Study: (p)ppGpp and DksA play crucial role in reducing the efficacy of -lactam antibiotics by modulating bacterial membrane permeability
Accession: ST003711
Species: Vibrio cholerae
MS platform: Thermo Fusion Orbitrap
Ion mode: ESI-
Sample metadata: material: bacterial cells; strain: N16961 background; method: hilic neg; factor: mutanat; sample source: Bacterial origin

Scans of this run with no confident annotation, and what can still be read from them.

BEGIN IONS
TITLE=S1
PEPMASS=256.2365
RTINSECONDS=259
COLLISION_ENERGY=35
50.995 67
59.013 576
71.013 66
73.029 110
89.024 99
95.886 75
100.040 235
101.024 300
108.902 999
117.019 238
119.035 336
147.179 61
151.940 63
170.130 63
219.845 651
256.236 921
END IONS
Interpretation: Best ion formula, uncertain: C16H31O2-. The selected precursor is its M+1 isotope peak. The spectrum may be mixed.

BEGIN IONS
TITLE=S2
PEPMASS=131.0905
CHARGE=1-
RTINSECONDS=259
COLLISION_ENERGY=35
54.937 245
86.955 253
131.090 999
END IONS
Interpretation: Best ion formula, uncertain: C6H12NO2-. The selected precursor is its M+1 isotope peak.

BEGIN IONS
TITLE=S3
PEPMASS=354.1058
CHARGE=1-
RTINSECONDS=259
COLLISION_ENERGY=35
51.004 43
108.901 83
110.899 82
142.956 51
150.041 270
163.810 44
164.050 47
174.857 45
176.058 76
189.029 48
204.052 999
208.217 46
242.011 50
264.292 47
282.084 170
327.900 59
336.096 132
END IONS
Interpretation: No formula scored well. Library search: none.

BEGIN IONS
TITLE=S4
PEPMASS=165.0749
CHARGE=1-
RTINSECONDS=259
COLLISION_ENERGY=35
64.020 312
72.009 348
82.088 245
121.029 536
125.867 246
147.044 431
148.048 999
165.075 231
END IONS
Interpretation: Ion C9H10NO2-, likely [M-H]- of C9H11NO2; structure open. The selected precursor is its M+1 isotope peak. Estimated probability 0.89. The spectrum may be mixed.

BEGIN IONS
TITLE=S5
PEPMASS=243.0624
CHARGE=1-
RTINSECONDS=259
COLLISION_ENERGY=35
59.014 999 C2H3O2-
92.927 83
94.925 91
110.024 48 C5H4NO2-
153.030 276 C6H5N2O3- (loss of C3H6O3)
END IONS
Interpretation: Tentatively Pseudouridine, O=c1[nH]cc(C2OC(CO)C(O)C2O)c(=O)[nH]1 (C9H12N2O6, [M-H]-). Estimated probability 0.60.
Ranked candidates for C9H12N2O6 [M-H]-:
  Pseudouridine, O=c1[nH]cc(C2OC(CO)C(O)C2O)c(=O)[nH]1 (0.60)
  O=c1cc(C2OC(CO)C(O)C2O)[nH]c(=O)[nH]1 (0.04)
  other (0.36)

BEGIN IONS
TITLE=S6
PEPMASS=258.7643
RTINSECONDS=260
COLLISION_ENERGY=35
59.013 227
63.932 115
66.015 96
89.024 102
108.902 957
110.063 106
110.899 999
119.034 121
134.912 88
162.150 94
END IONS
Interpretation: Likely inorganic or metal-containing ion. Estimated probability 0.80. The spectrum may be mixed.

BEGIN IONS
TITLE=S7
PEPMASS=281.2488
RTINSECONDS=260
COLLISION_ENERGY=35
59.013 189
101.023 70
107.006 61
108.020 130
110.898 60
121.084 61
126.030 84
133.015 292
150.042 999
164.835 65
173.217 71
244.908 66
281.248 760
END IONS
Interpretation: Best ion formula, uncertain: C18H33O2-. Much of the strong signal is not assigned to this ion.

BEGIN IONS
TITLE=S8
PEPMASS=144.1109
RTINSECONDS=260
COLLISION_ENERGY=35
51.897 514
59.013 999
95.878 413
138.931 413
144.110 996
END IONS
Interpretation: Composition C8H15O2-; not identified further. The selected precursor is its M+1 isotope peak.

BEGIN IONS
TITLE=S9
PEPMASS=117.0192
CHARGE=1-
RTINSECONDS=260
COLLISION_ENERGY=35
73.029 999 C3H5O2- (loss of CO2)
99.008 65 C4H3O3- (loss of H2O)
117.019 102 precursor
END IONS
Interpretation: Likely Succinic acid, O=C(O)CCC(=O)O (C4H6O4, [M-H]-). Estimated probability 0.72.
Ranked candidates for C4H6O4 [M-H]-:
  Succinic acid, O=C(O)CCC(=O)O (0.72)
  other (0.28)

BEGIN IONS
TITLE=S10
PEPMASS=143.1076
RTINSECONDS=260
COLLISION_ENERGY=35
59.014 999 C2H3O2- (loss of C6H12)
143.107 435 precursor
END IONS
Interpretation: Ion C8H15O2-, likely [M-H]- of C8H16O2; structure open. Estimated probability 0.89.
Ranked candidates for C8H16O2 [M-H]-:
  Hexyl acetate, CCCCCCOC(C)=O (0.25)
  other (0.75)

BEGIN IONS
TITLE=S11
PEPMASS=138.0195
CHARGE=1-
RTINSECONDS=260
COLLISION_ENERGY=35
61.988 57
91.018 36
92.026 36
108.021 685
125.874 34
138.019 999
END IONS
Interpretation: Composition C6H4NO3-; not identified further.

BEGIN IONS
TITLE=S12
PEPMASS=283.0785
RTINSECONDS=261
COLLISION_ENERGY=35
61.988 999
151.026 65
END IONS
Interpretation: Best ion formula, uncertain: C8H15N2O9-. This scan alone may not settle the call. Estimated probability 0.71. The spectrum may be mixed.

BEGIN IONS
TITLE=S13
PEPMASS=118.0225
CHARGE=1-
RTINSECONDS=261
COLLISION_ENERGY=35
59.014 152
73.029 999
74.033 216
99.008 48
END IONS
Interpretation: Best ion formula, uncertain: C4H5O4-. The selected precursor is its M+1 isotope peak. Estimated probability 0.56.

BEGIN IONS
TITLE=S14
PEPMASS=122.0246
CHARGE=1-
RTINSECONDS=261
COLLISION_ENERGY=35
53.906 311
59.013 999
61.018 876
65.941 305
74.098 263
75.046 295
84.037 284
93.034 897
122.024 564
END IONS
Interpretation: Best ion formula, uncertain: C6H4NO2-.

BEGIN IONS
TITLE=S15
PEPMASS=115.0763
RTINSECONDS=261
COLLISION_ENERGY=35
59.013 596 C2H3O2- (loss of C4H8)
71.013 606 C3H3O2- (loss of C3H8)
79.872 533
84.968 516
115.076 999 precursor
END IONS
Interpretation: Ion C6H11O2-, likely [M-H]- of C6H12O2; structure open. Estimated probability 0.88.

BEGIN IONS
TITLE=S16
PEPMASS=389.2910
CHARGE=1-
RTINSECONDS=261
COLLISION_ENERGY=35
59.014 999 C2H3O2-
92.927 69
108.902 45
150.042 126
204.052 242
282.084 167
336.095 109
END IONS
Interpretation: Best ion formula, uncertain: C21H41O6-. Estimated probability 0.62.

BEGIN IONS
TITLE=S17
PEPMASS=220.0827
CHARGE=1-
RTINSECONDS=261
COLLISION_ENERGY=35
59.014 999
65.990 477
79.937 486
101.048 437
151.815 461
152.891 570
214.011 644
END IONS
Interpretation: Composition C8H14NO6-; not identified further. Much of the strong signal is not assigned to this ion.

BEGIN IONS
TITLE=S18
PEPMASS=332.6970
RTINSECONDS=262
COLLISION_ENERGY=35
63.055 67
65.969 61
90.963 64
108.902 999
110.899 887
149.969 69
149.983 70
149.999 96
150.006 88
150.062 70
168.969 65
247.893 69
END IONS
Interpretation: Likely inorganic or metal-containing ion. Estimated probability 0.80.

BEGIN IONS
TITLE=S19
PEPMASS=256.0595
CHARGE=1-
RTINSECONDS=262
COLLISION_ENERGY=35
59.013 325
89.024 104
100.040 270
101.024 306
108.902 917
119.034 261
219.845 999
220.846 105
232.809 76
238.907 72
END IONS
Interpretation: Ion C8H15ClNO6-, likely [M+Cl]- of C8H15NO6; structure open.

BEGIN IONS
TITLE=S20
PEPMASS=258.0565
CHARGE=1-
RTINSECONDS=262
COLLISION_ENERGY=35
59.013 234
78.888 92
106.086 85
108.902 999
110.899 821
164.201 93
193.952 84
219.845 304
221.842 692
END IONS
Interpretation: Composition C8H15ClNO6-; not identified further. The selected precursor is its M+2 isotope peak.

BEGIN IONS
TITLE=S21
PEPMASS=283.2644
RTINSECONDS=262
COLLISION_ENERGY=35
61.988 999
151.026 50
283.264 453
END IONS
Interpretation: Best ion formula, uncertain: C18H35O2-. Much of the strong signal is not assigned to this ion.

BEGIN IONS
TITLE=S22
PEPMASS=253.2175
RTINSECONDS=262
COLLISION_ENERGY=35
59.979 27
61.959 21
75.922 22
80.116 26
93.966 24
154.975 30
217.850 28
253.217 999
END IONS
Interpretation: Best ion formula, uncertain: C16H29O2-.

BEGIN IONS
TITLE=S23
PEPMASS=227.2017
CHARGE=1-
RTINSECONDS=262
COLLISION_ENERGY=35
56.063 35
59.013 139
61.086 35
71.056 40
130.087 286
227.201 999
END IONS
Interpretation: Best ion formula, uncertain: C14H27O2-.

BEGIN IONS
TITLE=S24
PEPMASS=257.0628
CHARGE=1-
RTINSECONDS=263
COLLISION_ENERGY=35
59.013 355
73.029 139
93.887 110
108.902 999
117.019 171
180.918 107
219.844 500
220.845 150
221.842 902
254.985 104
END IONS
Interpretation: Composition C8H15ClNO6-; not identified further. The selected precursor is its M+1 isotope peak.

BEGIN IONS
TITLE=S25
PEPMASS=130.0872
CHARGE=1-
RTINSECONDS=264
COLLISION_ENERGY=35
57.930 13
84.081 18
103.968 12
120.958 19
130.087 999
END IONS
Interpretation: Composition C6H12NO2-; not identified further.
